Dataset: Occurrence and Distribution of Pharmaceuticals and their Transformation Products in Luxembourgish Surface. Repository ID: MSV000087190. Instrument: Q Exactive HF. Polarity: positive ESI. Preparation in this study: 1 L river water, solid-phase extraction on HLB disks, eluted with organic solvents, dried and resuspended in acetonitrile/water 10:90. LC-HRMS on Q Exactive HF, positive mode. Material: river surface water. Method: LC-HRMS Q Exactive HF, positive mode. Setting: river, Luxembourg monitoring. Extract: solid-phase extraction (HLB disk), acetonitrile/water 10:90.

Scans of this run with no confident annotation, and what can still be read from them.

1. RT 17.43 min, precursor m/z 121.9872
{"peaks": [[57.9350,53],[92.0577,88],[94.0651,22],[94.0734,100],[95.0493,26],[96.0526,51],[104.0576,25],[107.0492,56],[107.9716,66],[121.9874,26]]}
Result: Reads as inorganic or metal-containing ion. This scan alone may not settle the call.

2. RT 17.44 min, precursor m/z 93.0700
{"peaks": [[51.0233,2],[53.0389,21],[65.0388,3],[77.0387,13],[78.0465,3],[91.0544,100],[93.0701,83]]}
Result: The ion is C7H9+.

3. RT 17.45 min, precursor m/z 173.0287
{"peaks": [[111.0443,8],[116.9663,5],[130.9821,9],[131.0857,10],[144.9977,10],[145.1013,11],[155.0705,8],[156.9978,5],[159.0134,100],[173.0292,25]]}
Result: Neutral losses: C2H4 to 144.9977. Fragments with one fitting formula: 111.0443 C6H7O2+.

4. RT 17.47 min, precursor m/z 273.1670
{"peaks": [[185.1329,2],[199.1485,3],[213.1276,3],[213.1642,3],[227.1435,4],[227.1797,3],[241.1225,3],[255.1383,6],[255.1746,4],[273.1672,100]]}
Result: Not annotated.

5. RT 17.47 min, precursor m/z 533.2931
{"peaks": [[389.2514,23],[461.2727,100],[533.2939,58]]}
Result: Ion C24H46NaO11+, likely [M+Na]+ of C24H46O11; structure open.
Assigned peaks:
533.2939: C24H46NaO11+ (precursor)
461.2727: C21H42NaO9+ loss of C3H4O2
389.2514: C18H38NaO7+ loss of C6H8O4

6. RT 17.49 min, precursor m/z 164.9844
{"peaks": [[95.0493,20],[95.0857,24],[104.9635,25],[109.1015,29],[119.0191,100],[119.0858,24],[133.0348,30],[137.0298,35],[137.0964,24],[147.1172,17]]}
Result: Neutral losses: C2H4O2 to 104.9635.

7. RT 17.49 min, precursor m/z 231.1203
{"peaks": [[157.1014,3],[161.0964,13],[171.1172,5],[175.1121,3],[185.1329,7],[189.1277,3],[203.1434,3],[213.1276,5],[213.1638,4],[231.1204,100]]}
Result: Fragments with one fitting formula: 171.1172 C13H15+, 157.1014 C12H13+.

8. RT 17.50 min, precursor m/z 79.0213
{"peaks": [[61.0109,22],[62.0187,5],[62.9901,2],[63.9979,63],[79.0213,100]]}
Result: Dimethyl sulfoxide, C[S+](C)[O-]; C2H6OS, [M+H]+. No standard was run.
Ranked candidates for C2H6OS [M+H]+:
Dimethyl sulfoxide, C[S+](C)[O-]: 0.90
other: 0.10
Assigned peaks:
79.0213: C2H7OS+ (precursor)
61.0109: C2H5S+ loss of H2O

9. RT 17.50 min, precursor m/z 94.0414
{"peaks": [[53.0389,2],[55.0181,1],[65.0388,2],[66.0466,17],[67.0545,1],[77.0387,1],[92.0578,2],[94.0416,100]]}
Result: Neutral losses: CO to 66.0466. Fragments with one fitting formula: 65.0388 C5H5+, 53.0389 C4H5+.

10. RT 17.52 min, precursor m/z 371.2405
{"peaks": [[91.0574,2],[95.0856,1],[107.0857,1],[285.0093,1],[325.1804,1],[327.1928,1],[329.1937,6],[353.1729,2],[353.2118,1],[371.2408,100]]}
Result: Best ion formula, uncertain: C18H36NaO6+.

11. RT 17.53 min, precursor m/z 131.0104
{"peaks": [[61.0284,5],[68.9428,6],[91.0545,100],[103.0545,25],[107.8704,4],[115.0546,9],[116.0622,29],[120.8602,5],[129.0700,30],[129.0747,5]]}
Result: Reads as inorganic or metal-containing ion. This scan alone may not settle the call.

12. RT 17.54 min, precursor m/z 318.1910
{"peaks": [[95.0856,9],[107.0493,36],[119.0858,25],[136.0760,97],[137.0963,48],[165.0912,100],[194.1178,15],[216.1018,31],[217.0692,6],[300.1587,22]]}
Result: Best ion formula, uncertain: C15H28NO6+. Another ion of the same compound would help confirm this.
Assigned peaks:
300.1587: C15H24O6+•
216.1018: C13H14NO2+ loss of C2H14O4
165.0912: C10H13O2+ loss of C5H15NO4
137.0963: C9H13O+ loss of C6H15NO5
119.0858: C9H11+ loss of C6H17NO6
107.0493: C7H7O+
95.0856: C7H11+

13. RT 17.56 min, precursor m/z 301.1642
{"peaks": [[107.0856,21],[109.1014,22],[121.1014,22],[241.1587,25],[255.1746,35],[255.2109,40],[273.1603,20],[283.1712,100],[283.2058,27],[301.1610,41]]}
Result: Best ion formula, uncertain: C15H25O6+. Another ion of the same compound would help confirm this.

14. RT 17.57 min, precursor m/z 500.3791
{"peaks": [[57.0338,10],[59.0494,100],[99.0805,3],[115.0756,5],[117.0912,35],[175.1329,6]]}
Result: Likely PPG (8), CC(O)COC(C)COC(C)COC(C)COC(C)COC(C)COC(C)COC(C)CO (C24H50O9, [M+NH4]+). Class: Organooxygen compounds.
Ranked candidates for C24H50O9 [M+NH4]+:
PPG (8), CC(O)COC(C)COC(C)COC(C)COC(C)COC(C)COC(C)COC(C)CO: 0.72
CC(O)COC(C)COC(C)COC(C)COCC(C)OCC(C)OCC(C)OCC(C)O: 0.06
other: 0.22
Assigned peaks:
175.1329: C9H19O3+
117.0912: C6H13O2+
115.0756: C6H11O2+
59.0494: C3H7O+
57.0338: C3H5O+

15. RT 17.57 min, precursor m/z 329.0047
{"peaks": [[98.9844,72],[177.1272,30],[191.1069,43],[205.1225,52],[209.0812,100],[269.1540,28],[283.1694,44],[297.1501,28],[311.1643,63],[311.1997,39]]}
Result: Best ion formula, uncertain: C10H14KN2O4S2+. This scan alone may not settle the call.

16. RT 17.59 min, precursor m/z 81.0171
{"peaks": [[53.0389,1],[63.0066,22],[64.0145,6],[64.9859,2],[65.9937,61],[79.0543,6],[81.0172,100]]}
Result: Neutral losses: H2O to 63.0066.

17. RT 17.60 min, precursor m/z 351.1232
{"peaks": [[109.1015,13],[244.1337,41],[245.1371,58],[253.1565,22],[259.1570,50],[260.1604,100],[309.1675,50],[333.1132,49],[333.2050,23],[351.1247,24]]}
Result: Best ion formula, uncertain: C21H19O5+. This scan alone may not settle the call.

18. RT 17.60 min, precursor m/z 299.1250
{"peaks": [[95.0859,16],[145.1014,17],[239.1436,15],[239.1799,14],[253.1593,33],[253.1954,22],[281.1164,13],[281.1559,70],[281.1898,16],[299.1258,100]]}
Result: The ion is C16H20NaO4+. Another ion of the same compound would help confirm this.

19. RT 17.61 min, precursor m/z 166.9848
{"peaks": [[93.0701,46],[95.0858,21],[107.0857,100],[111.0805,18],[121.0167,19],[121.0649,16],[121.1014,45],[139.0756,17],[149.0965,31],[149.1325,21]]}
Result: Reads as inorganic or metal-containing ion. This scan alone may not settle the call.

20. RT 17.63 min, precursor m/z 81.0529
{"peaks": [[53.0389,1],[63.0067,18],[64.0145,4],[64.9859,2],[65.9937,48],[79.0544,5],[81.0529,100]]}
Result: Best ion formula, uncertain: C5H6N+. What was isolated is the M+1 isotope of that ion.

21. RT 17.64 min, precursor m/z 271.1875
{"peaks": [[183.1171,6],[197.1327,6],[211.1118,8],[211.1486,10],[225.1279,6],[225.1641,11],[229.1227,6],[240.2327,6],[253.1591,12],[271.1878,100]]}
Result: Not annotated.

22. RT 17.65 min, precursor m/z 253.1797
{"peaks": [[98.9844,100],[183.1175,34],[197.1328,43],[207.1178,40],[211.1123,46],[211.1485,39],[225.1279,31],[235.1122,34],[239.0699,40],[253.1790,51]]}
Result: The ion is C15H25O3+. This scan alone may not settle the call.

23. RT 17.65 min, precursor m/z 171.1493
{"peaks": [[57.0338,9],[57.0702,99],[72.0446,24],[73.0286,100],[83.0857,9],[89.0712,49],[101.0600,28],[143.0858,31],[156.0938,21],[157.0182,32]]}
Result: The ion is C9H19N2O+.

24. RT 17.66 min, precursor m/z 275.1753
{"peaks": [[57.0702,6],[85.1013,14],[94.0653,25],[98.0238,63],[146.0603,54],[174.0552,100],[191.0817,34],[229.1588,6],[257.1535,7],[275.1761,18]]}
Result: Ion C16H23N2O2+, likely [M+H]+ of C16H22N2O2; structure open.
Assigned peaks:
275.1761: C16H23N2O2+ (precursor)
191.0817: C10H11N2O2+ loss of C6H12
174.0552: C10H8NO2+ loss of C6H15N
146.0603: C9H8NO+ loss of C7H15NO
98.0238: C4H4NO2+ loss of C12H19N
94.0653: C6H8N+ loss of C10H15NO2
85.1013: C6H13+ loss of C10H10N2O2
57.0702: C4H9+

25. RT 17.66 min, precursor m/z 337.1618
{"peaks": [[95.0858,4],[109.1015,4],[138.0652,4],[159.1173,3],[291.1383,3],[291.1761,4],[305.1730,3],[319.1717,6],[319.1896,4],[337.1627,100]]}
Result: Best ion formula, uncertain: C16H26NaO6+. Another ion of the same compound would help confirm this.
Assigned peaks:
337.1627: C16H26NaO6+ (precursor)
159.1173: C12H15+ loss of C4H11NaO6
109.1015: C8H13+
95.0858: C7H11+

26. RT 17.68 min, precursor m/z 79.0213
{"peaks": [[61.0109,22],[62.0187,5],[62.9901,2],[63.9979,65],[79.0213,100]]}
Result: Dimethyl sulfoxide, C[S+](C)[O-]; C2H6OS, [M+H]+. No standard was run.
Ranked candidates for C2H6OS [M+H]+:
Dimethyl sulfoxide, C[S+](C)[O-]: 0.90
other: 0.10
Assigned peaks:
79.0213: C2H7OS+ (precursor)
61.0109: C2H5S+ loss of H2O

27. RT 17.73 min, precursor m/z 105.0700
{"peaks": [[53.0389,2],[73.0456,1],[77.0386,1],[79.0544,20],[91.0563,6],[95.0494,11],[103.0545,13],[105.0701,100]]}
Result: The ion is C8H9+.

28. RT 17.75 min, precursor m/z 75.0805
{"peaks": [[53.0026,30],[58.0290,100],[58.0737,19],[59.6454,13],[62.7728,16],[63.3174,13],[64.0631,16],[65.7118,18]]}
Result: Ion C4H11O+, likely [M+H]+ of C4H10O; structure open.

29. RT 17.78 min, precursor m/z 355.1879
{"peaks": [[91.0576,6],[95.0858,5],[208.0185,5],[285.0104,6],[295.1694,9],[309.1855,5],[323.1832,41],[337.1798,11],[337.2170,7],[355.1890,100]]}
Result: The ion is C20H28NaO4+. Another ion of the same compound would help confirm this.

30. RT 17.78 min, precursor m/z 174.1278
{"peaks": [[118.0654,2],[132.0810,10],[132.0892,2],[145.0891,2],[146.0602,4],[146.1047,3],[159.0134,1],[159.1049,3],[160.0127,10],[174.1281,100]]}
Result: Ion C12H16N+, likely [M+H]+ of C12H15N; structure open.
